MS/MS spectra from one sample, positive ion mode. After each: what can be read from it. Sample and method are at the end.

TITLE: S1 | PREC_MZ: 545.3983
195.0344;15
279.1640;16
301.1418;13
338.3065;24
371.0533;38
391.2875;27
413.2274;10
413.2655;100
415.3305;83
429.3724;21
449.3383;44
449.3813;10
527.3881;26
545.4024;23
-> Tentative composition C29H57N2O5S+. A better scan would help confirm this. Observed at 4.1 min.
Assigned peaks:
  545.4024 precursor
  527.3881 C29H55N2O4S+
  415.3305 C26H43N2O2+
  391.2875 C21H43O4S+
  338.3065 C21H40NO2+
  279.1640 C13H27O4S+
  195.0344 C9H9NO2S+•

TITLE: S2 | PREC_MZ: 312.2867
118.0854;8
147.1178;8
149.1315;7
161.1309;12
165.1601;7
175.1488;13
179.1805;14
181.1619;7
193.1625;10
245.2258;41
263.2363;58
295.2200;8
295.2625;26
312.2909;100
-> No formula scored well. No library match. Observed at 4.1 min.

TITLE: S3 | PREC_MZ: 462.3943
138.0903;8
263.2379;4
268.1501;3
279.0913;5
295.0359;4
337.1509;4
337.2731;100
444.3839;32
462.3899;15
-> Tentative composition C29H52NO3+. Observed at 4.6 min.
Assigned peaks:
  462.3899 precursor
  444.3839 C29H50NO2+
  337.2731 C21H37O3+

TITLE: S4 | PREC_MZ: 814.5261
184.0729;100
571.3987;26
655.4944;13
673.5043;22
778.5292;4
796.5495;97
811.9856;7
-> Tentative composition C43H77NO11P+. Observed at 4.1 min.
Assigned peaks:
  673.5043 C41H69O7+
  184.0729 C5H15NO4P+

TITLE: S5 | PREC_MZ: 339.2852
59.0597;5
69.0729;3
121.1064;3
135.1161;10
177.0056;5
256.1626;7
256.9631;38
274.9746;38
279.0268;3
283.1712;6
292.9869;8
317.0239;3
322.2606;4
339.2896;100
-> By mass alone: 135.1161 C10H15+, 59.0597 C2H7N2+. No formula scored well. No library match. Observed at 2.8 min.

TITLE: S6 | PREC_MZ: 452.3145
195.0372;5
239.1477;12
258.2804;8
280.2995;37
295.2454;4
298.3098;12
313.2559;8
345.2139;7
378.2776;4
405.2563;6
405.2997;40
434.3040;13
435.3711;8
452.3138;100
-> Tentative composition C22H47NO6P+. Observed at 2.3 min.
Assigned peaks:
  452.3138 precursor
  434.3040 C22H45NO5P+
  378.2776 C19H41NO4P+
  298.3098 C19H40NO+
  280.2995 C19H38N+
  258.2804 C16H36NO+

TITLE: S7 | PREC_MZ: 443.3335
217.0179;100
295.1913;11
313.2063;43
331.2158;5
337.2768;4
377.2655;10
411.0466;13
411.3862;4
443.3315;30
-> Tentative composition C23H48NaO6+. Another ion of the same compound would help confirm this. Much of the strong signal is not assigned to this ion. Observed at 2.2 min.

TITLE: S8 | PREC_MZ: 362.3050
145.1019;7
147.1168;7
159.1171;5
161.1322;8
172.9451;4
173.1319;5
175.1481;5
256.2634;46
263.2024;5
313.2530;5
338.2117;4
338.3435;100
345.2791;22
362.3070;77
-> Composition C23H40NO2+; not identified further. A better scan would help confirm this. Observed at 4.2 min.

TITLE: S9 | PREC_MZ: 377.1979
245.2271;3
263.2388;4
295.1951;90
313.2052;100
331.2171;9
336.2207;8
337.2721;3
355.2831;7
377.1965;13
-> Candidate ion formulas, none certain: C20H30N2O3P+ 0.17; C21H30ClN2O2+ 0.10. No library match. Observed at 2.2 min.

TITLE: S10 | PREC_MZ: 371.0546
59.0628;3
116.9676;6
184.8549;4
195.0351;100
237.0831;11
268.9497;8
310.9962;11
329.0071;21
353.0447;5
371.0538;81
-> Tentative composition C22H11O6+. May be an in-source fragment. Observed at 2.8 min.

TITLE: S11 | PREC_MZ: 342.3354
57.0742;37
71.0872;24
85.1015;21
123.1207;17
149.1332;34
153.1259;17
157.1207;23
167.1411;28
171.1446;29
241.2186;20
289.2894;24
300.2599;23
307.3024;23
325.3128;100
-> Composition C21H44NO2+; not identified further. A better scan would help confirm this. Observed at 4.0 min.

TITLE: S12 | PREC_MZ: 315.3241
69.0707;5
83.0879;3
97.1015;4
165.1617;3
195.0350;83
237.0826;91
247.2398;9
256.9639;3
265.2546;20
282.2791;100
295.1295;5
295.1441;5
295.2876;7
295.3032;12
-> Tentative composition C20H43O2+. A better scan would help confirm this. Much of the strong signal is not assigned to this ion. Observed at 2.7 min.

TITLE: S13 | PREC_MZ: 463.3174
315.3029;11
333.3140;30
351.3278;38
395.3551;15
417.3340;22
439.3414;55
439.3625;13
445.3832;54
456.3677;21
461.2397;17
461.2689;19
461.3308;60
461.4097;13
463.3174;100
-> Tentative composition C29H44NaO3+. Another ion of the same compound would help confirm this. Much of the strong signal is not assigned to this ion. Observed at 4.0 min.

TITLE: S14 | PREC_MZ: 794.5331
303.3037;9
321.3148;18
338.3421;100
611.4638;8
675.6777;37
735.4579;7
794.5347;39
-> A weak lead: PC 34:3;O, C42H78NO9P, [M+Na]+. A better scan would help confirm this. Observed at 4.5 min.
Assigned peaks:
  794.5347 precursor
  735.4579 C39H69NaO9P+
  338.3421 C22H44NO+

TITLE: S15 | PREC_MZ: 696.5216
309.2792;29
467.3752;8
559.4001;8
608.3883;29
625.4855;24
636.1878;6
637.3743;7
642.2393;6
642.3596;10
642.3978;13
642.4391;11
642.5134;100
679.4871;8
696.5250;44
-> Candidate ion formulas, none certain: C43H70NO6+ 0.15. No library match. Observed at 2.9 min.

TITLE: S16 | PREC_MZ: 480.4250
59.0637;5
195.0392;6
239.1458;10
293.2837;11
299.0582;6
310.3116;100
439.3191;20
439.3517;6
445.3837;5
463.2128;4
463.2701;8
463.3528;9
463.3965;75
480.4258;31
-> Candidate ion formulas, none certain: C30H58NOS+ 0.09. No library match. Observed at 3.6 min.

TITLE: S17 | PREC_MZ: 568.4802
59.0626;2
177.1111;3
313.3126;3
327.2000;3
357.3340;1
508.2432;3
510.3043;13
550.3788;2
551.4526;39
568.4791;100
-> Tentatively CCCCCCCCCCCCCCCCOCCOCCOCCOCCOCCOCCOCCO or a related isomer (C30H62O8, [M+NH4]+). A better scan would help confirm this. Observed at 3.4 min.
Chance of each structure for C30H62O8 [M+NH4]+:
  CCCCCCCCCCCCCCCCOCCOCCOCCOCCOCCOCCOCCO: 0.53
  not listed: 0.47
Assigned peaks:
  568.4791 precursor
  551.4526 C30H63O8+
  327.2000 C14H31O8+

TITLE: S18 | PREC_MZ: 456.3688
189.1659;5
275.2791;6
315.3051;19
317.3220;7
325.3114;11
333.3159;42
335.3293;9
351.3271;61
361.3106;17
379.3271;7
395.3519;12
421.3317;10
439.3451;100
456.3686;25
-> C26H50NO5+; most likely C26H46O5 as [M+NH4]+. No structure assigned. Observed at 4.0 min.
Chance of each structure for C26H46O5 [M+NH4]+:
  CCCCCCCCCCCCCCCCCC=C1CC(CO)(COC(C)=O)OC1=O: 0.46
  not listed: 0.54
Assigned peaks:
  456.3686 precursor
  421.3317 C26H45O4+
  395.3519 C25H47O3+
  361.3106 C24H41O2+
  351.3271 C23H43O2+
  335.3293 C23H43O+
  333.3159 C23H41O+
  325.3114 C21H41O2+
  317.3220 C23H41+
  315.3051 C23H39+

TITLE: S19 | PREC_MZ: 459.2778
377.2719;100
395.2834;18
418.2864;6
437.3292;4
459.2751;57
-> Candidate ion formulas, none certain: C24H43O6S+ 0.52. Top candidate: [M+H]+ of C24H42O6S. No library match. Observed at 4.4 min.

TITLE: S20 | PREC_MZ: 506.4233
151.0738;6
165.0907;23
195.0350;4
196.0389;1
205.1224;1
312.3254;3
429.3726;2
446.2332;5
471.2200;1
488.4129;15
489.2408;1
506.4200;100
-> Tentative composition C31H56NO4+. Observed at 3.6 min.
Assigned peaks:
  506.4200 precursor
  488.4129 C31H54NO3+
  429.3726 C29H49O2+
  312.3254 C20H42NO+
  165.0907 C10H13O2+

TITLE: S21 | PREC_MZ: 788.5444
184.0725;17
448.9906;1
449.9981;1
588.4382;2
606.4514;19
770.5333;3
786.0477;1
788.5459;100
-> A weak lead: PC 34:3;O2, C42H78NO10P, [M+H]+. Observed at 4.3 min.
Assigned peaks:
  788.5459 precursor
  770.5333 C42H77NO9P+
  588.4382 C32H63NO6P+
  184.0725 C5H15NO4P+

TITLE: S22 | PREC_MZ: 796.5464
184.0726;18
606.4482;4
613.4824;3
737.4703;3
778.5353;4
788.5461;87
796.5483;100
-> Tentative composition C44H79NO9P+. Observed at 4.3 min.

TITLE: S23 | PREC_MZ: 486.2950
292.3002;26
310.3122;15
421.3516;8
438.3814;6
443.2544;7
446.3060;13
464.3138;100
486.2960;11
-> Composition C23H46NNaO6P+; not identified further. Another ion of the same compound would help confirm this. Much of the strong signal is not assigned to this ion. Observed at 2.2 min.

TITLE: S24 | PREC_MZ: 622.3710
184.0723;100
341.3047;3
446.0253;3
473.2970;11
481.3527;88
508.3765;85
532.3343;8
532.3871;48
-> Tentative composition C30H57NO10P+. Observed at 2.8 min.
Assigned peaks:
  508.3765 C26H55NO6P+
  481.3527 C28H49O6+
  184.0723 C5H15NO4P+

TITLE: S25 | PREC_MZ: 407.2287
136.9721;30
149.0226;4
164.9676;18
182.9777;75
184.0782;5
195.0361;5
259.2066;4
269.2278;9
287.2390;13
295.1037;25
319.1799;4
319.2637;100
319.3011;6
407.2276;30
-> Tentative composition C20H39O4S2+. Likely class: Carboxylic acids and derivatives. Observed at 4.0 min.
Chance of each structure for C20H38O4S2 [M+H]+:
  CCCCC(CC)COC(=O)CSSCC(=O)OCC(CC)CCCC: 0.40
  not listed: 0.60
Assigned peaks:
  407.2276 precursor
  295.1037 C12H23O4S2+
  287.2390 C17H35OS+
  182.9777 C4H7O4S2+
  164.9676 C4H5O3S2+
  136.9721 C3H5O2S2+

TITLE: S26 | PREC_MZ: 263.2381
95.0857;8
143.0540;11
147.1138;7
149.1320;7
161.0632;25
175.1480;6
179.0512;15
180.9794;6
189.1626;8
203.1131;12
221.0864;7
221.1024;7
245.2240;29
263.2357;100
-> Tentative composition C18H31O+. Observed at 2.2 min.

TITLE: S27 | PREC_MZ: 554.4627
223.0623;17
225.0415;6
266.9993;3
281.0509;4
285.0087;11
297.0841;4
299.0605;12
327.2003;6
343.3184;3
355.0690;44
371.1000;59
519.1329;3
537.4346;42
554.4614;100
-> Likely siloxane background ion. Observed at 3.0 min.

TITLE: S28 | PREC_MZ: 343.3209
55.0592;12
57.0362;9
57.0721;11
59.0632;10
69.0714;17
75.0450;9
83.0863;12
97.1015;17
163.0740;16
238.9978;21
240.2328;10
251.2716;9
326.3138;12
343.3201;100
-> Composition C21H43O3+; not identified further. Observed at 3.5 min.

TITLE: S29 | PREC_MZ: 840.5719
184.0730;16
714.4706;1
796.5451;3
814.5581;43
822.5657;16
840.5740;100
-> A weak lead: PC 38:5;O2, C46H82NO10P, [M+H]+. A better scan would help confirm this. Observed at 4.0 min.
Assigned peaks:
  840.5740 precursor
  822.5657 C46H81NO9P+
  814.5581 C44H81NO10P+
  796.5451 C44H79NO9P+
  184.0730 C5H15NO4P+

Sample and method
Species: Rattus norvegicus
Preparation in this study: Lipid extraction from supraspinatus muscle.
Setting: left shoulder
Health: rotator cuff tear
Time: 30 days after surgery
Material: supraspinatus muscle
Title: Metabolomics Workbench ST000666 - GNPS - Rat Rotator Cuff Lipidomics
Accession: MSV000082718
